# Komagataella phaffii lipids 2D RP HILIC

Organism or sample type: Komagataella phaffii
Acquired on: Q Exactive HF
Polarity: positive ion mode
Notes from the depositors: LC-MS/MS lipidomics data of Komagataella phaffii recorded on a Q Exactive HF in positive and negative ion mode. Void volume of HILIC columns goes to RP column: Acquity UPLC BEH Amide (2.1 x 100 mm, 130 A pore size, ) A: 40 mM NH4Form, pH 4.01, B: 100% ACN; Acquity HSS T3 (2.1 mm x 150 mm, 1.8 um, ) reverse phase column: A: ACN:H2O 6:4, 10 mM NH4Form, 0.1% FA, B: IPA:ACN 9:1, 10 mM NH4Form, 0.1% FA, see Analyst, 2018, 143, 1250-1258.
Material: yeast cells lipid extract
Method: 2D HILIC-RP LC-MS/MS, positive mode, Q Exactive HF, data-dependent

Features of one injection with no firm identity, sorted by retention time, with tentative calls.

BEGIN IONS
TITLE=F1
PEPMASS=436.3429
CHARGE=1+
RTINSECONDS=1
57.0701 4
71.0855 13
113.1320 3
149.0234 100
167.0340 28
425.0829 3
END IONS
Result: Ion C26H46NO4+, likely [M+NH4]+ of C26H42O4; structure open. Class: Benzene and substituted derivatives.
Ranked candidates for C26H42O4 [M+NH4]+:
- Dinonyl phthalate, CCCCCCCCCOC(=O)c1ccccc1C(=O)OCCCCCCCCC, p=11%
- Octyl decyl phthalate, CCCCCCCCCCOC(=O)c1ccccc1C(=O)OCCCCCCCC, p=5%
- 1-O-heptyl 2-O-undecyl benzene-1,2-dicarboxylate, CCCCCCCCCCCOC(=O)c1ccccc1C(=O)OCCCCCCC, p=4%
- bis(2-ethylheptyl) benzene-1,2-dicarboxylate, CCCCCC(CC)COC(=O)c1ccccc1C(=O)OCC(CC)CCCCC, p=3%
- other, p=77%
Peak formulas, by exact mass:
- m/z 57.0701 C4H9+
- m/z 71.0855 C5H11+
- m/z 149.0234 C8H5O3+
- m/z 167.0340 C8H7O4+

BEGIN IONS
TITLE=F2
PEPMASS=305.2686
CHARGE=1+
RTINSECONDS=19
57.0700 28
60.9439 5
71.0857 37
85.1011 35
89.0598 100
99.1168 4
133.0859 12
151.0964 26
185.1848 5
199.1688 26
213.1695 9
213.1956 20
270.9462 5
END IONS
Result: [M+H]+ of C17H36O4; a weak lead is 2-[2-(2-undecoxyethoxy)ethoxy]ethanol, CCCCCCCCCCCOCCOCCOCCO or something close to it. Class: Organooxygen compounds.
Ranked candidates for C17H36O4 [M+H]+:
- 2-[2-(2-undecoxyethoxy)ethoxy]ethanol, CCCCCCCCCCCOCCOCCOCCO, p=50%
- 2-[2-[2-(2-methyldecoxy)ethoxy]ethoxy]ethanol, CCCCCCCCC(C)COCCOCCOCCO, p=4%
- other, p=46%
Peak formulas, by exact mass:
- m/z 57.0700 C4H9+
- m/z 71.0857 C5H11+
- m/z 85.1011 C6H13+
- m/z 99.1168 C7H15+
- m/z 151.0964 C6H15O4+

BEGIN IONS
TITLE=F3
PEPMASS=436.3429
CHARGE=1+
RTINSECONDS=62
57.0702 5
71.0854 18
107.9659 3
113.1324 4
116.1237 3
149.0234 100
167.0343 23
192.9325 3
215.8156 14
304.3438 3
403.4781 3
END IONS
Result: Ion C26H46NO4+, likely [M+NH4]+ of C26H42O4; structure open. Class: Benzene and substituted derivatives.
Ranked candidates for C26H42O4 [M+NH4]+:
- Dinonyl phthalate, CCCCCCCCCOC(=O)c1ccccc1C(=O)OCCCCCCCCC, p=11%
- Octyl decyl phthalate, CCCCCCCCCCOC(=O)c1ccccc1C(=O)OCCCCCCCC, p=5%
- 1-O-heptyl 2-O-undecyl benzene-1,2-dicarboxylate, CCCCCCCCCCCOC(=O)c1ccccc1C(=O)OCCCCCCC, p=4%
- bis(2-ethylheptyl) benzene-1,2-dicarboxylate, CCCCCC(CC)COC(=O)c1ccccc1C(=O)OCC(CC)CCCCC, p=3%
- other, p=77%
Peak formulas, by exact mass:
- m/z 57.0702 C4H9+
- m/z 71.0854 C5H11+
- m/z 149.0234 C8H5O3+
- m/z 167.0343 C8H7O4+

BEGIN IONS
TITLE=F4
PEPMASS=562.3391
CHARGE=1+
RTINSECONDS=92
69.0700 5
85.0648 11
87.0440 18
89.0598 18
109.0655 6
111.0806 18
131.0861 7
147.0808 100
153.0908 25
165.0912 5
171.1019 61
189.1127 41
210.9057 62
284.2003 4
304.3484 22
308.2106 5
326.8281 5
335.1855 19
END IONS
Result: Fragments with one fitting formula: 171.1019 C9H15O3+, 131.0861 C10H11+, 111.0806 C7H11O+, 109.0655 C7H9O+, 89.0598 C4H9O2+, 87.0440 C4H7O2+, 85.0648 C5H9O+. Often a marker: 89.0598 (polyethylene glycol unit); isomers are possible.

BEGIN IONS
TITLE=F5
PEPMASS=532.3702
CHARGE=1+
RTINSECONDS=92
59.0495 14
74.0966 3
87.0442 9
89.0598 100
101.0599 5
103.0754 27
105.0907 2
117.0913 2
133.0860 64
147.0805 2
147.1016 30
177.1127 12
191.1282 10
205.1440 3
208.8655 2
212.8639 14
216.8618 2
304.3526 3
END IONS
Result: Ion C24H54NO11+, likely [M+NH4]+ of C24H50O11; structure open. Class: Organooxygen compounds.
Ranked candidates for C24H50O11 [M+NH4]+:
- COCCOCCOCCOCCOCCOCCOCCOCCOCCOCCOC(C)C, p=17%
- other, p=83%
Peak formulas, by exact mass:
- m/z 59.0495 C3H7O+
- m/z 87.0442 C4H7O2+
- m/z 89.0598 C4H9O2+
- m/z 101.0599 C5H9O2+
- m/z 103.0754 C5H11O2+
- m/z 133.0860 C6H13O3+
- m/z 147.1016 C7H15O3+
- m/z 177.1127 C8H17O4+
- m/z 191.1282 C9H19O4+

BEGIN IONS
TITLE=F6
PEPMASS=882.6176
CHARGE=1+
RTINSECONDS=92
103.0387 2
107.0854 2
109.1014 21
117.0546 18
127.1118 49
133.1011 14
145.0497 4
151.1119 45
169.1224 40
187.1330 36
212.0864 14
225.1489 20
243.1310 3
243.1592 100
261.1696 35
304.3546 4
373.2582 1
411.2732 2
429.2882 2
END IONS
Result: Fragments with one fitting formula: 169.1224 C10H17O2+, 151.1119 C10H15O+, 133.1011 C10H13+, 127.1118 C8H15O+, 117.0546 C5H9O3+, 109.1014 C8H13+.

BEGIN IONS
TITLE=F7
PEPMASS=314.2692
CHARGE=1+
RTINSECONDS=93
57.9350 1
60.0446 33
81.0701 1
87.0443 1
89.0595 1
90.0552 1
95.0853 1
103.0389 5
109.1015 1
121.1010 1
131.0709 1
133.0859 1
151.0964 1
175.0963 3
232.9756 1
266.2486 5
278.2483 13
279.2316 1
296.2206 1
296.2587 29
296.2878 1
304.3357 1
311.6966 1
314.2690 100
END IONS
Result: [M+H]+ of C18H35NO3; a weak lead is Prosopinine, CCC(=O)CCCCCCCCCC1CCC(O)C(CO)N1 or something close to it.
Ranked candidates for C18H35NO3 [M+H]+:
- Prosopinine, CCC(=O)CCCCCCCCCC1CCC(O)C(CO)N1, p=44%
- 12-[5-hydroxy-6-(hydroxymethyl)piperidin-2-yl]dodecan-6-one, CCCCCC(=O)CCCCCCC1CCC(O)C(CO)N1, p=9%
- 12-[5-hydroxy-6-(hydroxymethyl)piperidin-2-yl]dodecan-2-one, CC(=O)CCCCCCCCCCC1CCC(O)C(CO)N1, p=8%
- 3-hydroxy-2-hydroxymethyl-6-(8-oxododecyl)piperidine, CCCCC(=O)CCCCCCCC1CCC(O)C(CO)N1, p=5%
- other, p=34%
Peak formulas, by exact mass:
- m/z 60.0446 C2H6NO+
- m/z 103.0389 C4H7O3+
- m/z 266.2486 C17H32NO+ (loss of CH4O2)
- m/z 278.2483 C18H32NO+ (loss of 2 H2O)
- m/z 296.2587 C18H34NO2+ (loss of H2O)
- m/z 314.2690 C18H36NO3+ precursor

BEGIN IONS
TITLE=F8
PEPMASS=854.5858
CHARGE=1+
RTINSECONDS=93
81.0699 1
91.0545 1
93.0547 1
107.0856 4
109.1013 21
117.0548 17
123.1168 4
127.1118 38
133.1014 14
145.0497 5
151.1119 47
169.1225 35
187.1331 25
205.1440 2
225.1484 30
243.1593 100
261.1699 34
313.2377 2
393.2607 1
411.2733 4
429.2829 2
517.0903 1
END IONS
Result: Fragments with one fitting formula: 169.1225 C10H17O2+, 151.1119 C10H15O+, 133.1014 C10H13+, 127.1118 C8H15O+, 117.0548 C5H9O3+, 109.1013 C8H13+.

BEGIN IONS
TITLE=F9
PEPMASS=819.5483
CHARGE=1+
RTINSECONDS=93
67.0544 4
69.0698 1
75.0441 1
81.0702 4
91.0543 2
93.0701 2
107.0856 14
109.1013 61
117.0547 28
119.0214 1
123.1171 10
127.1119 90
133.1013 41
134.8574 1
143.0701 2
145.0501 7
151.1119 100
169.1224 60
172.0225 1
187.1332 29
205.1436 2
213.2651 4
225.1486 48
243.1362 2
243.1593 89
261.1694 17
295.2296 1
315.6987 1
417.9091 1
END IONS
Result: Fragments with one fitting formula: 169.1224 C10H17O2+, 151.1119 C10H15O+, 133.1013 C10H13+, 127.1119 C8H15O+, 123.1171 C9H15+, 117.0547 C5H9O3+, 109.1013 C8H13+, 107.0856 C8H11+.

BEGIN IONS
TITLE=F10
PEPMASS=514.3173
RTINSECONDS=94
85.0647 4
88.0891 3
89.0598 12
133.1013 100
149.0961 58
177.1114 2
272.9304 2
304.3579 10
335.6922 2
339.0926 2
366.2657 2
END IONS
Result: Tentative formulas, best first: C30H44NO6+ (score 0.81, explains 78%). Under C30H44NO6+: fragments: 149.0961 C10H13O+, 133.1013 C10H13+, 85.0647 C5H9O+.

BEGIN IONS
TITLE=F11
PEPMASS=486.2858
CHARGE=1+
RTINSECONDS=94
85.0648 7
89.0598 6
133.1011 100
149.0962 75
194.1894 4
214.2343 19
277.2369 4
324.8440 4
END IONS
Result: Tentative formulas, best first: C28H40NO6+ (score 0.73, explains 76%). Under C28H40NO6+: peaks explained: 149.0962 C10H13O+, 133.1011 C10H13+, 85.0648 C5H9O+.

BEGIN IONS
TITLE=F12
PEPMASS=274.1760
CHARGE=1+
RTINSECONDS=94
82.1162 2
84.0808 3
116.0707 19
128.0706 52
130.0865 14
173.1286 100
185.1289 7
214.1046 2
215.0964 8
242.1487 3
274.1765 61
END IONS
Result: Tentative composition C12H24N3O4+.
Peak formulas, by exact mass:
- m/z 116.0707 C5H10NO2+
- m/z 128.0706 C6H10NO2+
- m/z 130.0865 C6H12NO2+
- m/z 173.1286 C8H17N2O2+
- m/z 185.1289 C9H17N2O2+ (loss of C3H7NO2)
- m/z 274.1765 C12H24N3O4+ precursor

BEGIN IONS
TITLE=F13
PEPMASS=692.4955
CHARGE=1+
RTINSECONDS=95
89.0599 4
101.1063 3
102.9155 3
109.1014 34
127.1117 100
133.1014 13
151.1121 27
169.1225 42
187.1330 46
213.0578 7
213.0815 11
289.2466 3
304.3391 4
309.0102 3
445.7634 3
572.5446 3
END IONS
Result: Fragments with one fitting formula: 169.1225 C10H17O2+, 151.1121 C10H15O+, 133.1014 C10H13+, 127.1117 C8H15O+, 109.1014 C8H13+.

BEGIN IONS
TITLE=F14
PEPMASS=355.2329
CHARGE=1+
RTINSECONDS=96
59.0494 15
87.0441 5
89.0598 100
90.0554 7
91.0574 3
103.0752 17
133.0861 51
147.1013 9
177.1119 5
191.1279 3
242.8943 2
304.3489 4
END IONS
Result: [M+H]+ of C16H34O8; a weak lead is COCCOCCOCCOCCOCCOCCOCCCO or something close to it. Class: Organooxygen compounds.
Ranked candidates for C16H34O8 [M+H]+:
- COCCOCCOCCOCCOCCOCCOCCOC, p=23%
- COCCOCCOCCOCCOCCOCCOCCCO, p=5%
- other, p=72%
Peak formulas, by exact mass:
- m/z 59.0494 C3H7O+
- m/z 87.0441 C4H7O2+
- m/z 89.0598 C4H9O2+
- m/z 103.0752 C5H11O2+
- m/z 133.0861 C6H13O3+
- m/z 147.1013 C7H15O3+
- m/z 177.1119 C8H17O4+

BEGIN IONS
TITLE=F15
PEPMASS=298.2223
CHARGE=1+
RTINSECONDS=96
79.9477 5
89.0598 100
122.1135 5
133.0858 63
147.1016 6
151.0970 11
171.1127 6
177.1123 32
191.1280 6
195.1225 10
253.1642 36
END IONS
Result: Tentative composition C13H32NO6+.
Peak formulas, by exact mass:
- m/z 89.0598 C4H9O2+
- m/z 133.0858 C6H13O3+
- m/z 147.1016 C7H15O3+
- m/z 151.0970 C6H15O4+
- m/z 195.1225 C8H19O5+
- m/z 253.1642 C11H25O6+ (loss of C2H7N)

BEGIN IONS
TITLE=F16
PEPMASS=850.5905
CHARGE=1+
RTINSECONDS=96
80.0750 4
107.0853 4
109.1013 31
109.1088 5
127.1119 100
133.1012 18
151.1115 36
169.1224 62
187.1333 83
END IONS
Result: Ion C44H84NO14+, likely [M+NH4]+ of C44H80O14; structure open.
Ranked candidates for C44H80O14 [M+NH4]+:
- CCCCCC(O)CC(O)CC(=O)OC(CCCCC)CC(O)CC(=O)OC(CCCCC)CC(O)CC(=O)OC(CCCCC)CC(CC(=O)OCC)OC(C)=O (in silico), p=15%
- other, p=85%
Peak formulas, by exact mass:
- m/z 109.1013 C8H13+
- m/z 127.1119 C8H15O+
- m/z 133.1012 C10H13+
- m/z 151.1115 C10H15O+
- m/z 169.1224 C10H17O2+
- m/z 187.1333 C10H19O3+
